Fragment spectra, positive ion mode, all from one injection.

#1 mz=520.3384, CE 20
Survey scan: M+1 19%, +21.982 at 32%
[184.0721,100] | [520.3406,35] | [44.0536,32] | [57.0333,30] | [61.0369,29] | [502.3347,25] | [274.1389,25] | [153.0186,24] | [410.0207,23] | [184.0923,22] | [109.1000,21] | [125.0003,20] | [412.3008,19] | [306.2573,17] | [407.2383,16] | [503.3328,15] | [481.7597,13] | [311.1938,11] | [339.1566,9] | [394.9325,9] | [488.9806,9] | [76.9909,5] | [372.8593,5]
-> Best ion formula, uncertain: C26H51NO7P+. Retention 13.6 min.

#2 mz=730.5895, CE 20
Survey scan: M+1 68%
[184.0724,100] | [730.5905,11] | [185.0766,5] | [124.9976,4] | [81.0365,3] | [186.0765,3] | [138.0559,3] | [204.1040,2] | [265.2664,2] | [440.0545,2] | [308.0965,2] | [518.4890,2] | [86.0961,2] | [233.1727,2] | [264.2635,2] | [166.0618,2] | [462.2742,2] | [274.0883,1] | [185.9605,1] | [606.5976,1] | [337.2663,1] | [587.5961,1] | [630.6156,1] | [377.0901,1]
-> Likely the lipid SM 36:2;O2 (C41H81N2O6P, [M+H]+). What was isolated is the M+1 isotope of that ion. Retention 13.9 min.

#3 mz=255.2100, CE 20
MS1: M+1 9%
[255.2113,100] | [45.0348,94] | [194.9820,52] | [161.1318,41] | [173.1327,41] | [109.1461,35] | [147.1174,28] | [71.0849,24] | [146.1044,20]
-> Fragments with one fitting formula: 161.1318 C12H17+, 71.0849 C5H11+. Retention 13.5 min.

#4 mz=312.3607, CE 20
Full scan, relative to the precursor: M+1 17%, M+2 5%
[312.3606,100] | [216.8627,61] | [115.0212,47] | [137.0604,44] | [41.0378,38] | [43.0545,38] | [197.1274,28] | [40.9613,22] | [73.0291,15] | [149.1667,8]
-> Fragments with one fitting formula: 43.0545 C3H7+, 41.0378 C3H5+. Retention 13.6 min.

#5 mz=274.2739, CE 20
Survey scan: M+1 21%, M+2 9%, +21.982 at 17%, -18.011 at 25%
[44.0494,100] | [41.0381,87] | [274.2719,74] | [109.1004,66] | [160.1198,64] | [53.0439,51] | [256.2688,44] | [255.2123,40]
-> Composition C16H36NO2+; not identified further. A better scan would help confirm this. Retention 13.8 min.
Annotated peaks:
41.0381: C3H5+
109.1004: C8H13+ loss of C8H23NO2
274.2719: C16H36NO2+ (precursor)

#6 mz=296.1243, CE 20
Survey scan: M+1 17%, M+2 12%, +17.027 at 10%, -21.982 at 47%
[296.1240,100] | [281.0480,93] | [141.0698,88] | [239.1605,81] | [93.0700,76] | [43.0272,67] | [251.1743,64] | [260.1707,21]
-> Fragments with one fitting formula: 141.0698 C11H9+, 93.0700 C7H9+. Retention 13.6 min.

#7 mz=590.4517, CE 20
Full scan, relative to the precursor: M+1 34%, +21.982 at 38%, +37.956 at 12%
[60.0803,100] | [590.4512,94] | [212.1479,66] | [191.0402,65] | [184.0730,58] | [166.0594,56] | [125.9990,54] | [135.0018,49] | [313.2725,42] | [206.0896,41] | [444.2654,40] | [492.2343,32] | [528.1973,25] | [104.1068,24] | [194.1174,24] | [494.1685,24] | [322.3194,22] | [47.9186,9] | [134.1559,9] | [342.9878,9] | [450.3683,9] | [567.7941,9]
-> Best ion formula, uncertain: C32H65NO6P+. The call may need more than this one scan. Retention 13.9 min.

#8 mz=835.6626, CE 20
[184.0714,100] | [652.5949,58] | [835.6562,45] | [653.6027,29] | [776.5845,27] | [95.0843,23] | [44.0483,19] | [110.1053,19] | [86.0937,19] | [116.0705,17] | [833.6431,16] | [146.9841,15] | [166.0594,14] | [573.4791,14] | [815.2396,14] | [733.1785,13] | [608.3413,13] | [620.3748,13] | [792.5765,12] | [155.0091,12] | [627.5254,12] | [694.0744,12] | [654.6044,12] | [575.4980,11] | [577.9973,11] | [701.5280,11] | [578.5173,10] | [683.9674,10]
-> Best ion formula, uncertain: C47H93N2NaO6P+. A better scan would help confirm this. The spectrum may be mixed. Retention 13.8 min.

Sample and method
Organism or sample type: Homo sapiens
Instrument: Bruker TIMS tof MS
Study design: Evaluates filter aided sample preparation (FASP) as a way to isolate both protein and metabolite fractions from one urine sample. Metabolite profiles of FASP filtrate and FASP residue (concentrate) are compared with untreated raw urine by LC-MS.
Material: urine
Extract: FASP residue (concentrate)
Sample: chromatography: Reversed phase; Bruker Intensity Solo 1.8 C18-2 (2.1 × 100 mm 1.8 μm 90 Å)
Dataset: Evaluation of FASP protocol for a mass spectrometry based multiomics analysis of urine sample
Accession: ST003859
